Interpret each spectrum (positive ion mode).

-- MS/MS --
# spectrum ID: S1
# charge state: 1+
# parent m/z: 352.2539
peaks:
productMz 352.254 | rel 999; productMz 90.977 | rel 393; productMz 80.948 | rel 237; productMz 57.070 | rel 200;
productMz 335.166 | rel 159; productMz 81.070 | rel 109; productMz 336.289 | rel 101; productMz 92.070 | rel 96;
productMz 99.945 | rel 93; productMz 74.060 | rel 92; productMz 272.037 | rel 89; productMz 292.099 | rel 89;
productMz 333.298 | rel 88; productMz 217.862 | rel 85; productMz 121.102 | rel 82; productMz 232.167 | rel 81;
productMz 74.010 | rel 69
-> Best ion formula, uncertain: C19H36NaO4+. The selected precursor is its M+1 isotope peak. Retention 5.6 min.

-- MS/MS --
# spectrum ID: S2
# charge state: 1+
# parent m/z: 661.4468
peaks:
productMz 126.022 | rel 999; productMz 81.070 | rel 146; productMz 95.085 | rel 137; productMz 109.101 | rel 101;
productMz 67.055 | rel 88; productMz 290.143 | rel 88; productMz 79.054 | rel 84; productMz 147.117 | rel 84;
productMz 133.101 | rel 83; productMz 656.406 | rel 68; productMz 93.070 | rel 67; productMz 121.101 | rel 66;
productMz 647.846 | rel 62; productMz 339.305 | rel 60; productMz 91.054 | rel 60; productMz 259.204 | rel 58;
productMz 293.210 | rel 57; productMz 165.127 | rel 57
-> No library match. No formula scored well. Small ions: 165.127 C11H17O+, 147.117 C11H15+, 133.101 C10H13+, 121.101 C9H13+, 109.101 C8H13+, 95.085 C7H11+, 93.070 C7H9+, 91.054 C7H7+, 81.070 C6H9+, 79.054 C6H7+, 67.055 C5H7+. Retention 5.5 min.

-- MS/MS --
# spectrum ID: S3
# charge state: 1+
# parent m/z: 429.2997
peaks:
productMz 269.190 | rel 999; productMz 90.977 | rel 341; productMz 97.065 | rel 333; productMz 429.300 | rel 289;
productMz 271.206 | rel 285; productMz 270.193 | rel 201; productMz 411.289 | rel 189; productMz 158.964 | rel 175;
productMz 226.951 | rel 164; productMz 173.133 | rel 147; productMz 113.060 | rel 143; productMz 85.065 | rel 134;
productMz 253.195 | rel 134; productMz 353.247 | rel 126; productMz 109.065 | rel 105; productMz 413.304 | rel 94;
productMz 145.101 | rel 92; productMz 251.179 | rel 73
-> C27H41O4+; most likely C27H40O4 as [M+H]+. No structure assigned. Retention 5.6 min.
Ranked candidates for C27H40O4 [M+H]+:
- 0.05 CC1C2C(CC3C4CC=C5CC(=O)CCC5(C)C4CCC32C)OC12CCC(C)(O)CO2
- 0.05 CC1C2C(CC3C4CCC5=CC(=O)CCC5(C)C4CCC32C)OC12CCC(C)(CO)O2 (in silico)
- 0.90 not listed
Assigned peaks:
- m/z 429.300 C27H41O4+ precursor
- m/z 411.289 C27H39O3+ loss of H2O
- m/z 353.247 C24H33O2+ loss of C3H8O2
- m/z 271.206 C19H27O+
- m/z 269.190 C19H25O+
- m/z 253.195 C19H25+
- m/z 251.179 C19H23+
- m/z 173.133 C13H17+
- m/z 145.101 C11H13+
- m/z 113.060 C6H9O2+
- m/z 109.065 C7H9O+
- m/z 97.065 C6H9O+
- m/z 85.065 C5H9O+

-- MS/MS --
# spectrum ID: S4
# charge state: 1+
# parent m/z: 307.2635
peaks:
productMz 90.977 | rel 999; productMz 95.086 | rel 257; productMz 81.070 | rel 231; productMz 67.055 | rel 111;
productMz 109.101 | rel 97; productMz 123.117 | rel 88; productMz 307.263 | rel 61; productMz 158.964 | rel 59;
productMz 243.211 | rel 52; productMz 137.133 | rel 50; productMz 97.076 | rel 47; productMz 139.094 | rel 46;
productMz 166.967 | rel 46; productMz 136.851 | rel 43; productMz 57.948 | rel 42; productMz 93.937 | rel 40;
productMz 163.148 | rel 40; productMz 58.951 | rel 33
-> The ion is C20H35O2+. Much of the strong signal is not assigned to this ion. Retention 7.7 min.

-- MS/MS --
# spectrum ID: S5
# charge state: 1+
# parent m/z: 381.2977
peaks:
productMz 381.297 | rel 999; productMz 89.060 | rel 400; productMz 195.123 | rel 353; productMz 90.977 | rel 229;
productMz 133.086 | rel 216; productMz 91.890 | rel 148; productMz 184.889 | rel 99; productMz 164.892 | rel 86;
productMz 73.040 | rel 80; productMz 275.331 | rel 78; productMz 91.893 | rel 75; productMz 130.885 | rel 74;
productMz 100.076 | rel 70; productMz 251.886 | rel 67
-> Best ion formula, uncertain: C21H42NaO4+. This spectrum alone may not be enough to confirm it. Retention 6.4 min.

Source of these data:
Organism or sample type: Homo sapiens
Acquired on: Q Exactive
Preparation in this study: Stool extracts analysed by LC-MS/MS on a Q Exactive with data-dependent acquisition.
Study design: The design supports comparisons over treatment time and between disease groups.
Material: feces
Time: week 6
Clinical group: ulcerative colitis
Project: Untargeted Metabolomics Samples UCSD
Repository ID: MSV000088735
